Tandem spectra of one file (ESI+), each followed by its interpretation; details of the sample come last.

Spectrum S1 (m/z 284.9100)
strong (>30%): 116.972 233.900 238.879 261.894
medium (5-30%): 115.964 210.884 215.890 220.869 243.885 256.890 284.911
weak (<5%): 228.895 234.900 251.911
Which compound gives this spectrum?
Reads as inorganic or metal-containing ion. Estimated probability 0.80. Retention time: 638 s.

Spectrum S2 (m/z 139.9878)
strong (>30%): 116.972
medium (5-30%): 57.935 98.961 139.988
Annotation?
Reads as inorganic or metal-containing ion. Estimated probability 0.80. Retention time: 634 s.

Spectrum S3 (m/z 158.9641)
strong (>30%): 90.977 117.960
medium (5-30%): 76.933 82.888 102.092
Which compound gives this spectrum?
Reads as inorganic or metal-containing ion. Estimated probability 0.80. Retention time: 652 s.

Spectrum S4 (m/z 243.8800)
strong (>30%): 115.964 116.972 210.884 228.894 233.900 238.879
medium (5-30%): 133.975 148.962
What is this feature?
Reads as inorganic or metal-containing ion. Estimated probability 0.80. Retention time: 645 s.

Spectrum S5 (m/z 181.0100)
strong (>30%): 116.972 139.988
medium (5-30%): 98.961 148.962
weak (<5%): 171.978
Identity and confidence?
Reads as inorganic or metal-containing ion. Estimated probability 0.80. Retention time: 638 s.

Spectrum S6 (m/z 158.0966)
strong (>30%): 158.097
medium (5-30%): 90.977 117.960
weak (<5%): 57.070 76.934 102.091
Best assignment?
Reads as inorganic or metal-containing ion. A better scan would help confirm this. Estimated probability 0.78. Retention time: 642 s.

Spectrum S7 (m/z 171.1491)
strong (>30%): 72.045 [C3H6NO+ loss of C6H13N] 89.071 [C3H9N2O+ loss of C6H10] 171.149 [C9H19N2O+ precursor]
medium (5-30%): 83.086 [C6H11+ loss of C3H8N2O] 87.967 87.978 116.972 121.958 129.967 139.988 148.963 158.086
Best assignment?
Tentatively 3-Cyclohexyl-1,1-dimethylurea, CN(C)C(=O)NC1CCCCC1 (C9H18N2O, [M+H]+). Estimated probability 0.56. Retention time: 667 s.
Candidates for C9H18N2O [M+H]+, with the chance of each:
  3-Cyclohexyl-1,1-dimethylurea, CN(C)C(=O)NC1CCCCC1: 56%
  other: 44%

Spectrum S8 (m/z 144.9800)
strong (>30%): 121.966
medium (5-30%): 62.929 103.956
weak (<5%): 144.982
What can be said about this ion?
Reads as inorganic or metal-containing ion. A better scan would help confirm this. Estimated probability 0.78. Retention time: 666 s.

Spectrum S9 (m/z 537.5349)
strong (>30%): 281.295 [C18H37N2+] 282.279 [C18H36NO+]
medium (5-30%): 88.116 230.762 242.965 299.306 [C18H39N2O+] 430.269 527.763
Annotation?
Likely N-[2-(hexadecanoylamino)ethyl]hexadecanamide, CCCCCCCCCCCCCCCC(=O)NCCNC(=O)CCCCCCCCCCCCCCC or a close isomer (C34H68N2O2, [M+H]+). Class: Fatty Acyls. Estimated probability 0.71. Retention time: 651 s.
Candidates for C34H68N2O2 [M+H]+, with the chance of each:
  N-[2-(hexadecanoylamino)ethyl]hexadecanamide, CCCCCCCCCCCCCCCC(=O)NCCNC(=O)CCCCCCCCCCCCCCC: 71%
  2-hexyl-N-[2-(2-hexyldecanoylamino)ethyl]decanamide, CCCCCCCCC(CCCCCC)C(=O)NCCNC(=O)C(CCCCCC)CCCCCCCC: 4%
  other: 25%

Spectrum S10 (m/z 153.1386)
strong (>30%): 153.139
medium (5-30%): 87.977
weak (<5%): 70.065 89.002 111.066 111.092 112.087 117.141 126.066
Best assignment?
Ion formula probably C9H17N2+. A better scan would help confirm this. Retention time: 647 s.

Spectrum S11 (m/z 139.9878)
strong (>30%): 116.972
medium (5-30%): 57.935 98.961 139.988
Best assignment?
Reads as inorganic or metal-containing ion. Estimated probability 0.80. Retention time: 664 s.

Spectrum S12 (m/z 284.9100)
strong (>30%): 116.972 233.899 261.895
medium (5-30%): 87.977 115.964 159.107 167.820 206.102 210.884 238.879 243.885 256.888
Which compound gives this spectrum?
Reads as inorganic or metal-containing ion. Estimated probability 0.80. Retention time: 668 s.

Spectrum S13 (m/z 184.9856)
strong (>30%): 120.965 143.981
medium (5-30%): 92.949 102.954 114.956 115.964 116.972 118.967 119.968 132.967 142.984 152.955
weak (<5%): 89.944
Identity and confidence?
Reads as inorganic or metal-containing ion. Estimated probability 0.80. Retention time: 649 s.

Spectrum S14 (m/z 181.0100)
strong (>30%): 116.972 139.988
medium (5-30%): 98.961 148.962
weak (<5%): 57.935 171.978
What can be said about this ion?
Reads as inorganic or metal-containing ion. Estimated probability 0.80. Retention time: 669 s.

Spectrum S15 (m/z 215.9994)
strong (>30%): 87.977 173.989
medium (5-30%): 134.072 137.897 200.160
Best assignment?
Neutral losses: C2H2O to 173.989. Retention time: 645 s.

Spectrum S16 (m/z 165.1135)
strong (>30%): 83.061 [C4H7N2+ loss of C4H6N2] 115.964 124.087 [C6H10N3+ loss of C2H3N] 148.087 [C8H10N3+ loss of NH3] 165.114 [C8H13N4+ precursor]
medium (5-30%): 107.060 [C6H7N2+ loss of C2H6N2] 116.972 123.092 [C7H11N2+ loss of CH2N2] 125.082 [C5H9N4+ loss of C3H4] 133.975
weak (<5%): 59.061 [C2H7N2+] 148.962
Identity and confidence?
Ion formula probably C8H13N4+. Estimated probability 0.88. Retention time: 647 s.

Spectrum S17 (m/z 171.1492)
strong (>30%): 72.045 [C3H6NO+ loss of C6H13N] 89.071 [C3H9N2O+ loss of C6H10] 116.972 171.149 [C9H19N2O+ precursor]
medium (5-30%): 83.086 [C6H11+ loss of C3H8N2O]
weak (<5%): 65.068 139.987
What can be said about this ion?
Tentatively 3-Cyclohexyl-1,1-dimethylurea, CN(C)C(=O)NC1CCCCC1 (C9H18N2O, [M+H]+). Estimated probability 0.57. Retention time: 637 s.
Candidates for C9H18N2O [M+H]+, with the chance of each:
  3-Cyclohexyl-1,1-dimethylurea, CN(C)C(=O)NC1CCCCC1: 57%
  other: 43%

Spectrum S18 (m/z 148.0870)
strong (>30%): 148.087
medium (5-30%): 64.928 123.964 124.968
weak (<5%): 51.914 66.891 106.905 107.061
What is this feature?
Ion formula probably C8H10N3+. Retention time: 648 s.

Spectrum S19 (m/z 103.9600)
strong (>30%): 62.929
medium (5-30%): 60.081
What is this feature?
Reads as inorganic or metal-containing ion. A better scan would help confirm this. Estimated probability 0.78. Retention time: 644 s.

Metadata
Organism: Mus musculus
Instrument: Q Exactive
Preparation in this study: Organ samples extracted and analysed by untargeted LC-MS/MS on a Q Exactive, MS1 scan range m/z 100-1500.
This injection: sex: female; material: lung
Study: ABX 3D Mouse Plates 22-28
